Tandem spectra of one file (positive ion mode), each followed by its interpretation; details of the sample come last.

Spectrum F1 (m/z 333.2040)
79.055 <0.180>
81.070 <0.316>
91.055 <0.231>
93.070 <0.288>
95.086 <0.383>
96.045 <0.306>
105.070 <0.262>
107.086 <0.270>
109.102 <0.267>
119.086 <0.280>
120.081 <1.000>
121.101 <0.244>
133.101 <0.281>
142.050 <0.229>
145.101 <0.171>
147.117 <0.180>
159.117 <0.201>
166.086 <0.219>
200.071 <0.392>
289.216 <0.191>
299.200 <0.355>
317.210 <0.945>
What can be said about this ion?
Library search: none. Formula: undetermined. Low-mass fragments fit 159.117 C12H15+, 147.117 C11H15+, 145.101 C11H13+, 142.050 C6H8NO3+, 133.101 C10H13+, 121.101 C9H13+, 120.081 C8H10N+, 119.086 C9H11+, 109.102 C8H13+, 107.086 C8H11+, 105.070 C8H9+, 96.045 C5H6NO+, 95.086 C7H11+, 93.070 C7H9+, 91.055 C7H7+, 81.070 C6H9+, 79.055 C6H7+. Commonly read as 120.081 (phenylalanine immonium), 91.055 (benzyl or tropylium), though other structures fit. Eluted at 10.2 min.

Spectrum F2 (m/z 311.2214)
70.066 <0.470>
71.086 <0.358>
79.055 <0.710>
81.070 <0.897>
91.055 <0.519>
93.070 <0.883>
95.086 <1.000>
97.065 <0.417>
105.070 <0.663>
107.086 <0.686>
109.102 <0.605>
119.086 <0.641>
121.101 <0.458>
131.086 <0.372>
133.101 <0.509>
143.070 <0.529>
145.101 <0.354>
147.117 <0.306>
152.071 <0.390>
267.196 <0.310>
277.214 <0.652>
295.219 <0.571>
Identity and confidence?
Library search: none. Formula: undetermined. Low-mass fragments fit 147.117 C11H15+, 143.070 C7H11O3+, 133.101 C10H13+, 121.101 C9H13+, 119.086 C9H11+, 109.102 C8H13+, 107.086 C8H11+, 105.070 C8H9+, 97.065 C6H9O+, 95.086 C7H11+, 93.070 C7H9+, 91.055 C7H7+, 81.070 C6H9+, 79.055 C6H7+, 71.086 C5H11+, 70.066 C4H8N+. Commonly read as 91.055 (benzyl or tropylium), 70.066 (proline immonium), though other structures fit. Eluted at 10.2 min.

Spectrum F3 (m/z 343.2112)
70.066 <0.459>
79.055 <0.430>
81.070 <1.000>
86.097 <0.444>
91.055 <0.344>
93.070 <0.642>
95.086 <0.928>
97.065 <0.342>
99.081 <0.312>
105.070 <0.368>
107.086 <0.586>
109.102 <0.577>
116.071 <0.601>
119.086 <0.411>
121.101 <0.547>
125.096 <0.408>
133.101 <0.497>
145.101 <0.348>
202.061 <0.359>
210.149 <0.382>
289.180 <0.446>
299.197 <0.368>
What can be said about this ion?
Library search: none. Formula: undetermined. Precursor loses 3 H2O to 289.180. Low-mass fragments fit 145.101 C11H13+, 133.101 C10H13+, 125.096 C8H13O+, 121.101 C9H13+, 119.086 C9H11+, 116.071 C5H10NO2+, 109.102 C8H13+, 107.086 C8H11+, 105.070 C8H9+, 99.081 C6H11O+, 97.065 C6H9O+, 95.086 C7H11+, 93.070 C7H9+, 91.055 C7H7+, 86.097 C5H12N+, 81.070 C6H9+, 79.055 C6H7+, 70.066 C4H8N+. Commonly read as 91.055 (benzyl or tropylium), 86.097 (leucine or isoleucine immonium), 70.066 (proline immonium), though other structures fit. Eluted at 10.2 min.

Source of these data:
Source: Streptomyces clavuligerus
MS platform: Q Exactive
Extract: methanol
Genotype: nocE overexpression
Project: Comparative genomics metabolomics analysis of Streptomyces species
